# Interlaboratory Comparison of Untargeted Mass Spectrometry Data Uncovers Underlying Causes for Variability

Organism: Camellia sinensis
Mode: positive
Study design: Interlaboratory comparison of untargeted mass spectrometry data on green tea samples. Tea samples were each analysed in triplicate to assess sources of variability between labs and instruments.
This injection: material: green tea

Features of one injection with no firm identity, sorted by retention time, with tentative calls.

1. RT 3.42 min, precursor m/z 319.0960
[83.084 5]
[103.056 6]
[123.044 7] = C7H7O2+ (loss of C13H8O2)
[131.048 100] = C9H7O+ (loss of C11H8O3)
[133.028 6] = C8H5O2+ (loss of C12H10O2)
[139.038 10] = C7H7O3+ (loss of C13H8O)
[147.046 34] = C9H7O2+ (loss of C11H8O2)
[151.040 21] = C8H7O3+ (loss of C12H8O)
[152.041 8]
[153.019 16] = C7H5O4+ (loss of C13H10)
[163.041 7]
[165.053 30] = C9H9O3+ (loss of C11H6O)
[166.021 9]
[167.035 75] = C8H7O4+ (loss of C12H8)
[167.073 6]
[168.040 13]
[169.042 6]
[181.054 8]
[181.080 7]
[195.066 7]
[235.039 5]
[239.055 5]
[245.030 7]
[273.043 5]
[277.027 11]
[277.136 6]
[301.038 6]
[316.035 7]
Result: Ion formula probably C20H15O4+. A better scan would help confirm this. Confidence 0.66.

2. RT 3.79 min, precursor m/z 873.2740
[85.029 7] = C4H5O2+
[129.056 9] = C6H9O3+
[147.045 75] = C9H7O2+
[148.048 7]
[165.055 6] = C9H9O3+
[279.087 9] = C14H15O6+
[287.055 62] = C15H11O6+
[288.059 10]
[291.087 13] = C15H15O6+
[293.102 5] = C15H17O6+
[309.097 100] = C15H17O7+
[310.099 18]
[441.140 9] = C20H25O11+
Result: Ion formula probably C42H49O20+. Another ion of the same compound would help confirm this. Confidence 0.54.

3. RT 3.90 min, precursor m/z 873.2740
[85.028 7] = C4H5O2+
[129.051 6]
[147.045 100] = C9H7O2+
[148.048 10]
[165.053 6]
[261.075 8] = C14H13O5+
[287.055 63] = C15H11O6+
[288.064 20]
[291.088 13] = C15H15O6+
[293.101 6] = C15H17O6+
[309.096 70] = C15H17O7+
[310.102 10]
[317.103 4] = C17H17O6+
[736.132 5]
Result: Ion formula probably C42H49O20+. Another ion of the same compound would help confirm this. Confidence 0.72.

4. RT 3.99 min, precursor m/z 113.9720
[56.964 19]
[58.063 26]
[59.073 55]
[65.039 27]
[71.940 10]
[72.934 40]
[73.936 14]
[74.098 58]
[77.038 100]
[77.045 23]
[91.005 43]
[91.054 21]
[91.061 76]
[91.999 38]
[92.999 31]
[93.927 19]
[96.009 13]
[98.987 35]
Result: Reads as inorganic or metal-containing ion. A better scan would help confirm this. Confidence 0.78.

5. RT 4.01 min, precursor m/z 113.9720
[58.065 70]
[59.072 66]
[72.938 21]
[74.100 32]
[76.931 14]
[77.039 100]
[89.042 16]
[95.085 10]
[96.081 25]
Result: Reads as inorganic or metal-containing ion. A better scan would help confirm this. Confidence 0.78.

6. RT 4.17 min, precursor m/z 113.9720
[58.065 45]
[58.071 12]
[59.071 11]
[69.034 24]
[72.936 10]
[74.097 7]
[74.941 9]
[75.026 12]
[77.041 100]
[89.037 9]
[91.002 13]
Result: Reads as inorganic or metal-containing ion. A better scan would help confirm this. Confidence 0.78.

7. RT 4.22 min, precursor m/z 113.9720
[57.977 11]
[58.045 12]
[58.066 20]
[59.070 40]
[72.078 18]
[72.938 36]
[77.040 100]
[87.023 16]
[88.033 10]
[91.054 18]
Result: Reads as inorganic or metal-containing ion. A better scan would help confirm this. Confidence 0.78.

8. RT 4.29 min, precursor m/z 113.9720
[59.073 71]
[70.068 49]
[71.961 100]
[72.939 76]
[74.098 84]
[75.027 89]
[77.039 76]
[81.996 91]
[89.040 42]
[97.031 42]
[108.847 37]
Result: Reads as inorganic or metal-containing ion. A better scan would help confirm this. Confidence 0.77.

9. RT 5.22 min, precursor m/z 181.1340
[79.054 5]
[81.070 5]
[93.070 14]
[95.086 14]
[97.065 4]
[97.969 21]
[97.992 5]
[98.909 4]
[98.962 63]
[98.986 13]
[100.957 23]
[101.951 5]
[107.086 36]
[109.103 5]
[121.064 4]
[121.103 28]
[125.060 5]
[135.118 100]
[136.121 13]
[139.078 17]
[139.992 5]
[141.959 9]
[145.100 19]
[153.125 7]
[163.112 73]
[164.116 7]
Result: Ion formula probably C10H17N2O+. Another ion of the same compound would help confirm this.

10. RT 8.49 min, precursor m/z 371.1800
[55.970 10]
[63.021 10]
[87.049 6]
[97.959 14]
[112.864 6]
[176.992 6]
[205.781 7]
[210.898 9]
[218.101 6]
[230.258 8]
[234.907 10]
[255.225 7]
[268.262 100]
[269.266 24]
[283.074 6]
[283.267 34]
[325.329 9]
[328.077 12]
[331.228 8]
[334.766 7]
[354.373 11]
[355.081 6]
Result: Reads as siloxane background ion. A better scan would help confirm this. Confidence 0.93.

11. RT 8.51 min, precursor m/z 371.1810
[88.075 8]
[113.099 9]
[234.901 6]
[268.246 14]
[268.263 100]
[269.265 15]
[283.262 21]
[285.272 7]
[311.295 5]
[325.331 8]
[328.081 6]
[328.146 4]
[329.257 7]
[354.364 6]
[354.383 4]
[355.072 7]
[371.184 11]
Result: Reads as siloxane background ion. A better scan would help confirm this. Confidence 0.93.

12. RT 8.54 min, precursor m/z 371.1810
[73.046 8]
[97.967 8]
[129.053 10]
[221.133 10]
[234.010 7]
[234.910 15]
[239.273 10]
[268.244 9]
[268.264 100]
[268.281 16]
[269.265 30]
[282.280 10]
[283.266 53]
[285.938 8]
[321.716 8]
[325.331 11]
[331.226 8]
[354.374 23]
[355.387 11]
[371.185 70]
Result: Reads as siloxane background ion. A better scan would help confirm this. Confidence 0.93.

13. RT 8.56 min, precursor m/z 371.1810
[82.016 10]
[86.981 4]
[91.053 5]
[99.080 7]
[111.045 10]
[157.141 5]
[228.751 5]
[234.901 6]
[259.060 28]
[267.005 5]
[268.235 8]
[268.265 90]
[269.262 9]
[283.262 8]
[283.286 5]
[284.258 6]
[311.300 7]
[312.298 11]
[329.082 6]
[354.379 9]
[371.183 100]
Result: Reads as siloxane background ion. A better scan would help confirm this. Confidence 0.93.

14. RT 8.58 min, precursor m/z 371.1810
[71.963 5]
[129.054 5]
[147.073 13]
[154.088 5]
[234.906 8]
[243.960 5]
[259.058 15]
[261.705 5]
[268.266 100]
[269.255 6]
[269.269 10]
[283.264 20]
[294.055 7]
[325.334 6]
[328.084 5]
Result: Reads as siloxane background ion. A better scan would help confirm this. Confidence 0.93.

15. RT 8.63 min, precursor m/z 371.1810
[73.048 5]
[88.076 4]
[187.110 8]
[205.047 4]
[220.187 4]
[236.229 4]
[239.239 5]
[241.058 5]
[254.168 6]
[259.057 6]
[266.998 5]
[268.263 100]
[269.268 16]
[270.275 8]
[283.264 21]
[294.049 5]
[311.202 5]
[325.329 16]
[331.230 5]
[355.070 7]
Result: Reads as siloxane background ion. A better scan would help confirm this. Confidence 0.93.

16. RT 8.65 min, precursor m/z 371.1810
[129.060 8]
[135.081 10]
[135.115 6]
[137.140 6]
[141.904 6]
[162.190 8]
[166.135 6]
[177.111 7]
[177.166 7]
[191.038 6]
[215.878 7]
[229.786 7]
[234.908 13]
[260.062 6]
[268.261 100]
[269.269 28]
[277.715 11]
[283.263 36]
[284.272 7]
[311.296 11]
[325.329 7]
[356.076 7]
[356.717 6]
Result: Reads as siloxane background ion. A better scan would help confirm this. Confidence 0.93.

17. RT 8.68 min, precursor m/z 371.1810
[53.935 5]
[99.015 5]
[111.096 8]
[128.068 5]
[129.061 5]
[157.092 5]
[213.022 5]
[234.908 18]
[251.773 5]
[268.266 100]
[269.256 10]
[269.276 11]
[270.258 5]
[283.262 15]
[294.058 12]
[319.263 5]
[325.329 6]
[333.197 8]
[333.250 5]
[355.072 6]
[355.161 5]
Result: Reads as siloxane background ion. A better scan would help confirm this. Confidence 0.93.

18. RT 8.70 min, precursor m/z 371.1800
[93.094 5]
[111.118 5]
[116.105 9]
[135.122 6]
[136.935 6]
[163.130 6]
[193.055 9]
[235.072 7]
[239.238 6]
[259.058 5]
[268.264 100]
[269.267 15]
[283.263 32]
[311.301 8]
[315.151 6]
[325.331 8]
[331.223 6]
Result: Reads as siloxane background ion. A better scan would help confirm this. Confidence 0.93.

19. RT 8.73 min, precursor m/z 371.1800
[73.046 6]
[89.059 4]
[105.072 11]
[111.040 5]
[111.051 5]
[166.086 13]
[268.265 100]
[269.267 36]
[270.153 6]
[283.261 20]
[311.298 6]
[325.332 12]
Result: Reads as siloxane background ion. A better scan would help confirm this. Confidence 0.93.
